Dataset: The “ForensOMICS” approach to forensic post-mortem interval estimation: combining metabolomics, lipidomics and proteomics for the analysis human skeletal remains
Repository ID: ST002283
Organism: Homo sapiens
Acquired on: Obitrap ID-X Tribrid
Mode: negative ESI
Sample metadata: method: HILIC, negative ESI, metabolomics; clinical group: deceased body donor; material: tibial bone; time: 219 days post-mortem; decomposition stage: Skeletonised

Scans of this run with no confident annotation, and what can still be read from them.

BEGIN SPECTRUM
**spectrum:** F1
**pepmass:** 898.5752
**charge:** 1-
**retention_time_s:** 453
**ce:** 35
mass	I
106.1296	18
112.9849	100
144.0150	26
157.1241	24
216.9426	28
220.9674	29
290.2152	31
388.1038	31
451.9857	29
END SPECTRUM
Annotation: Best ion formula, uncertain: C46H86NNaO12P-. This ion alone may not settle the call.
Peak formulas, by exact mass: 112.9849: C2H2NaO4-; 144.0150: CH6NO7-; 157.1241: C9H17O2-

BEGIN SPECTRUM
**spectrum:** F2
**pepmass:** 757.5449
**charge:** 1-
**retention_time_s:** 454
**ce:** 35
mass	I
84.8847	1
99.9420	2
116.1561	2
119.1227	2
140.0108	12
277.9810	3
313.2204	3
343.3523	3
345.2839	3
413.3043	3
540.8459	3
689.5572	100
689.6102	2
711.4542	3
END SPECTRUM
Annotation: A weak lead: PE-Cer 36:0;O2, C38H79N2O6P, [M-H+HCOONa]-. This ion alone may not settle the call.

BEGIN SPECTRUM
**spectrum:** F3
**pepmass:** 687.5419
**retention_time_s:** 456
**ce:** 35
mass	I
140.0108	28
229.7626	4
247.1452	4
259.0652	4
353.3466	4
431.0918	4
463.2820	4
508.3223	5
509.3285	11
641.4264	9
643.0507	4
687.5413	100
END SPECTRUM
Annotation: Likely formula C38H77N2O6P ([M-H]-, ion C38H76N2O6P-).

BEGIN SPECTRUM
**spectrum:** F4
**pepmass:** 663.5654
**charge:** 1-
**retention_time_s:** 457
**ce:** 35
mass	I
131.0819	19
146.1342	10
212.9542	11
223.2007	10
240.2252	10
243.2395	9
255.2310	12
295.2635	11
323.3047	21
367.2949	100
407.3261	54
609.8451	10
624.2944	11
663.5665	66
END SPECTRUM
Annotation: Best ion formula, uncertain: C40H75N2O5-.
Possible structures for C40H76N2O5 [M-H]- (probability): CCCCCCCCCC=CCCCCCCCC(=O)OC(CCCCCCCC)CCCCCCC(=O)NC(CCCN)C(=O)O, p=0.46; CCCCCCCCCCCCCC(CC(=O)NC(CCCN)C(=O)O)OC(=O)CCCCCCCCCC1CC1CCCCCC, p=0.06; other, p=0.48
Peak formulas, by exact mass: 131.0819: C5H11N2O2-; 255.2310: C16H31O2-; 295.2635: C19H35O2-; 323.3047: C20H39N2O-; 367.2949: C21H39N2O3-; 407.3261: C24H43N2O3-; 663.5665: precursor

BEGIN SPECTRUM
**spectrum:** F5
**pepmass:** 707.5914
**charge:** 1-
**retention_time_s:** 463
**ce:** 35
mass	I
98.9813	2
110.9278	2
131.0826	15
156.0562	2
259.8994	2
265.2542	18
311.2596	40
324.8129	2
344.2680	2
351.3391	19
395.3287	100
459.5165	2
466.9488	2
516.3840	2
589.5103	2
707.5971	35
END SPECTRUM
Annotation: Tentative formulas, best first: C42H79N2O6- 0.14.

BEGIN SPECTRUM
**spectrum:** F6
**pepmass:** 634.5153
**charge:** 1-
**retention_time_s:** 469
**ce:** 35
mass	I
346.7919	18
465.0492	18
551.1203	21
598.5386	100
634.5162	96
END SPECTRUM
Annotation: Likely inorganic or metal-containing ion.

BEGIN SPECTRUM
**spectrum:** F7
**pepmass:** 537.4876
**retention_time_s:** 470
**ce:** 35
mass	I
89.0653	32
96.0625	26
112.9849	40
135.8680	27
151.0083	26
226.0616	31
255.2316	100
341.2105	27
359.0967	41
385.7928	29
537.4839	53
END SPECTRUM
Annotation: Ion formula C34H65O4-; adduct and structure open. This scan alone may not settle the call. Some main peaks are unassigned, so the spectrum may be mixed.

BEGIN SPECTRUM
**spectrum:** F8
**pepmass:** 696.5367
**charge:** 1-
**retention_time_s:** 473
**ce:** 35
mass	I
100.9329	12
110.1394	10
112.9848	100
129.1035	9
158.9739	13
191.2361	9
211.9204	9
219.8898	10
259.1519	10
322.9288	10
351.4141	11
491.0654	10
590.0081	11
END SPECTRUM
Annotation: Best ion formula, uncertain: C38H75NNaO8-. This ion alone may not settle the call.
Peak formulas, by exact mass: 112.9848: C2H2NaO4-

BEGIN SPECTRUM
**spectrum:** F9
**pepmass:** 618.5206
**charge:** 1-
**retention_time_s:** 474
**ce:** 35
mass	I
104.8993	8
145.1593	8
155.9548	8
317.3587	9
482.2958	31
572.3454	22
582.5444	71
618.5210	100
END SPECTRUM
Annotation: Losses from the precursor: HCl to 582.5444.

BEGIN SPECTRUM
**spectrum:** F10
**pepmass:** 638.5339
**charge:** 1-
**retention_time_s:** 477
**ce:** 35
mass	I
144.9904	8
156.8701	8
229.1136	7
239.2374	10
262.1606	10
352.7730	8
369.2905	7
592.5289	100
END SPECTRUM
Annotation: Best ion formula, uncertain: C38H72NO6-.
Peak formulas, by exact mass: 239.2374: C16H31O-; 262.1606: C19H20N-; 592.5289: C37H70NO4- (loss of CH2O2)

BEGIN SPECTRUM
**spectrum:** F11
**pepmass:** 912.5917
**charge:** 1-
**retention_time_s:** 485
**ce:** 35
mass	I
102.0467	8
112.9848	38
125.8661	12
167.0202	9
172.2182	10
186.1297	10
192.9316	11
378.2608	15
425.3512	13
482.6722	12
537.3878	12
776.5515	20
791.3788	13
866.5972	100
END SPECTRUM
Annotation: Best ion formula, uncertain: C47H88NNaO12P-. This ion alone may not settle the call.

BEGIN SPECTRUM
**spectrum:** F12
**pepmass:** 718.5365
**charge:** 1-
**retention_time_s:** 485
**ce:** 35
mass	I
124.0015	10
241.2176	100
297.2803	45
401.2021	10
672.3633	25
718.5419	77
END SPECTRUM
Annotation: Likely the lipid PE 34:0 (C39H78NO8P, [M-H]-).
Peak formulas, by exact mass: 241.2176: C15H29O2-; 297.2803: C19H37O2-; 718.5419: precursor

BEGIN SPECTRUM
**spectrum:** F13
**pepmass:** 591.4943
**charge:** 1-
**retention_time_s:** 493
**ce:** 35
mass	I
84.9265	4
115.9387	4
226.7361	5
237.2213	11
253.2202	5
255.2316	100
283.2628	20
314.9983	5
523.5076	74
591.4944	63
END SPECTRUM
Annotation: Likely formula C34H68O3 ([M-H+HCOONa]-, ion C35H68NaO5-). Class: Fatty Acyls. This ion alone may not settle the call.
Peak formulas, by exact mass: 255.2316: C16H31O2-; 283.2628: C18H35O2-; 523.5076: C34H67O3- (loss of CHNaO2); 591.4944: precursor

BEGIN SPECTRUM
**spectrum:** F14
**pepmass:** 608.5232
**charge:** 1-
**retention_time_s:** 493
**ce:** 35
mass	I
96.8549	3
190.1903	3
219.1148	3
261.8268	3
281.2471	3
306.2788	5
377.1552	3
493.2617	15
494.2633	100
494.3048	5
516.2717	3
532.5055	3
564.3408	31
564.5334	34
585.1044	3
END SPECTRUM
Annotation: Ion formula C37H70NO5-; adduct and structure open. This scan alone may not settle the call. Some main peaks are unassigned, so the spectrum may be mixed.

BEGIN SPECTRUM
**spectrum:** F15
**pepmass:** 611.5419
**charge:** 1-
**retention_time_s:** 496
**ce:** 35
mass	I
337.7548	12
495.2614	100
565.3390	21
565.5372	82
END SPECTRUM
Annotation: Best ion formula, uncertain: C37H72NO5-. The selected precursor is its M+1 isotope peak.

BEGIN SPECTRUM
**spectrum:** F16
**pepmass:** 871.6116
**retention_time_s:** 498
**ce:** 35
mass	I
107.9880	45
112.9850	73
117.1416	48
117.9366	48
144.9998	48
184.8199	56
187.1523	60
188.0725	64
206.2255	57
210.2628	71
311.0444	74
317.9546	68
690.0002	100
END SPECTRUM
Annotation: Best ion formula, uncertain: C45H89N2NaO10P-. This ion alone may not settle the call.

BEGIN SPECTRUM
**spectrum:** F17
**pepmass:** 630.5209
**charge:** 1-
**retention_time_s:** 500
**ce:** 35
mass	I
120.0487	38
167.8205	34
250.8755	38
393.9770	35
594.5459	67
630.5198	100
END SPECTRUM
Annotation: Likely inorganic or metal-containing ion.

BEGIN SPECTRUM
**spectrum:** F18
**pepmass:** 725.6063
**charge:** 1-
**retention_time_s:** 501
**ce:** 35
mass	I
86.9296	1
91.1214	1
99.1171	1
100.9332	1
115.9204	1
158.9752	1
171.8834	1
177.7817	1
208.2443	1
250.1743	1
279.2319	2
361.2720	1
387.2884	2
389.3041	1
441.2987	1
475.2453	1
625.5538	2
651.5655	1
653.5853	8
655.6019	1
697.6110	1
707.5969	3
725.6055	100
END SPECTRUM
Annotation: Losses from the precursor: H2O to 707.5969, CO to 697.6110. Tentative formulas, best first: C47H81O5- 0.67; C42H81N2O7- 0.29. Top candidate: [M-H]- of C47H82O5. Assuming C47H81O5-: fragments: 707.5969 C47H79O4-, 697.6110 C46H81O4-, 655.6019 C44H79O3-, 653.5853 C44H77O3-, 651.5655 C44H75O3-, 625.5538 C42H73O3-, 441.2987 C28H41O4-, 389.3041 C25H41O3-, 387.2884 C25H39O3-, 361.2720 C23H37O3-, 279.2319 C18H31O2-, 99.1171 C7H15-.

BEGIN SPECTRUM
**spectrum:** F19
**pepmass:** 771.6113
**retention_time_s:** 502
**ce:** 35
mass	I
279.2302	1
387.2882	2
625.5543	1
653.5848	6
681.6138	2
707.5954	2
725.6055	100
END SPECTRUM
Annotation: Best ion formula, uncertain: C48H83O7-. This ion alone may not settle the call.
Peak formulas, by exact mass: 653.5848: C44H77O3- (loss of C4H6O4); 725.6055: C47H81O5- (loss of CH2O2)
